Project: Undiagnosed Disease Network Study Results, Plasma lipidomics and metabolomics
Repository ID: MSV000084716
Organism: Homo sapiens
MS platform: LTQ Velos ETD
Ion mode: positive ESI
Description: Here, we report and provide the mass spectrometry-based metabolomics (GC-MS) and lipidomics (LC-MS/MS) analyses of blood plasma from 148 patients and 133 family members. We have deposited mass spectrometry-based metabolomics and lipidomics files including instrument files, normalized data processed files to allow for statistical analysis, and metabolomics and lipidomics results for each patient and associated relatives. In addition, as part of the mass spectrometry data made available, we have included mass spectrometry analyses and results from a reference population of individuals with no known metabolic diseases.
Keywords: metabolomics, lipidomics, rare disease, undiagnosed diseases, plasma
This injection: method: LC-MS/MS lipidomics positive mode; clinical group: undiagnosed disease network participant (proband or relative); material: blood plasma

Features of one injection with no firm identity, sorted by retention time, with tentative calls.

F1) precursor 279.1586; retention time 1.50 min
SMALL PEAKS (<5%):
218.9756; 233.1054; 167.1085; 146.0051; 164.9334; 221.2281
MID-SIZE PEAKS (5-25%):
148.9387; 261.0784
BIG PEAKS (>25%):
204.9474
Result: Tentative composition C16H23O4+. This scan alone may not settle the call. Much of the strong signal is not assigned to this ion.

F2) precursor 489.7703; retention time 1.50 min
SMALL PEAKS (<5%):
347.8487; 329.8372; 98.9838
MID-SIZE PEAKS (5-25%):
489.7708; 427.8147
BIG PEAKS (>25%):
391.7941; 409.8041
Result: Reads as inorganic or metal-containing ion.

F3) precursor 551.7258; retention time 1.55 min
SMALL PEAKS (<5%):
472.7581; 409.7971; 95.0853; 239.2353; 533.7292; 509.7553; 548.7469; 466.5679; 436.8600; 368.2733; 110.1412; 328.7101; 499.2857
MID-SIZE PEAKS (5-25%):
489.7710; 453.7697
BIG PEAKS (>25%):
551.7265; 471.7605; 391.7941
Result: Reads as inorganic or metal-containing ion.

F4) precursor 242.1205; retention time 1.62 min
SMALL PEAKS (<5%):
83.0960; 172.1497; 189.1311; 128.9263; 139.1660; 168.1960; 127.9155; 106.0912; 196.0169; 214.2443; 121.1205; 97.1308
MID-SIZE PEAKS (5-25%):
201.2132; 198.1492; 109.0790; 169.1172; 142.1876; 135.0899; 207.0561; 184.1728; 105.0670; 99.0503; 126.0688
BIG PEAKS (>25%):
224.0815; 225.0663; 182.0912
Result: Tentative composition C12H20NO2S+. This scan alone may not settle the call. Much of the strong signal is not assigned to this ion.

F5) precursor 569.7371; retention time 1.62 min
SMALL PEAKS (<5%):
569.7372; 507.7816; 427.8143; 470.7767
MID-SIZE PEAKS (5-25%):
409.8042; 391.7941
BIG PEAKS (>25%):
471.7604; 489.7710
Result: Reads as inorganic or metal-containing ion.

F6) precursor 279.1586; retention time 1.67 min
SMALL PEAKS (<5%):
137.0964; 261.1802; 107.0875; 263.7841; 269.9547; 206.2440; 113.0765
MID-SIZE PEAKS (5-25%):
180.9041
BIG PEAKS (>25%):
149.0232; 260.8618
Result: C16H23O4+; most likely C16H22O4 as [M+H]+. No structure assigned. Class: Benzene and substituted derivatives.
Candidates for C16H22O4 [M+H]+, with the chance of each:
- Dibutyl phthalate, CCCCOC(=O)c1ccccc1C(=O)OCCCC 30%
- MEHP, CCCCC(CC)COC(=O)c1ccccc1C(=O)O 11%
- Diisobutyl phthalate, CC(C)COC(=O)c1ccccc1C(=O)OCC(C)C 10%
- Octyl hydrogen phthalate, CCCCCCCCOC(=O)c1ccccc1C(=O)O 6%
- not listed 43%
Assigned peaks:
- 149.0232: C8H5O3+
- 137.0964: C9H13O+

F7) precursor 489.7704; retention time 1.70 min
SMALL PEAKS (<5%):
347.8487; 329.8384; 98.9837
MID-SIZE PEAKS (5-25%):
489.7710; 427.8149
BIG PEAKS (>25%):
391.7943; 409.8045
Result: Reads as inorganic or metal-containing ion.

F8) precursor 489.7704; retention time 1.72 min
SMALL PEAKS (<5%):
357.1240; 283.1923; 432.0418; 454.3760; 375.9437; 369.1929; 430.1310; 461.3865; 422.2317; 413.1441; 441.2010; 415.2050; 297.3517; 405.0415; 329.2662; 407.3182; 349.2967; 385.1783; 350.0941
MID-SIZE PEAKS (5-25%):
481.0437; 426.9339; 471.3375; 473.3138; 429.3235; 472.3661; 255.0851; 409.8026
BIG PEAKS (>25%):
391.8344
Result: Reads as inorganic or metal-containing ion. This scan alone may not settle the call.
